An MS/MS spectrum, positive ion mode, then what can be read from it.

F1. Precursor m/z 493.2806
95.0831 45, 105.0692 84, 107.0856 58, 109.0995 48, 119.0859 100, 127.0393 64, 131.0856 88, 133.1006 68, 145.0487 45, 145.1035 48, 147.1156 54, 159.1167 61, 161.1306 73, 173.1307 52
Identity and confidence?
Best ion formula, uncertain: C27H41O8+. Estimated probability 0.60. RT = 5.7 min.
Peak formulas, by exact mass: 173.1307: C13H17+; 161.1306: C12H17+; 159.1167: C12H15+; 147.1156: C11H15+; 145.0487: C6H9O4+; 133.1006: C10H13+; 131.0856: C10H11+; 127.0393: C6H7O3+; 119.0859: C9H11+; 109.0995: C8H13+; 107.0856: C8H11+; 105.0692: C8H9+

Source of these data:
Sample origin: Acropora yongei
MS platform: maXis
This injection: extract: 70% methanol; material: coral tissue extract; method: C18 UPLC, positive ESI, maXis Q-TOF
Title: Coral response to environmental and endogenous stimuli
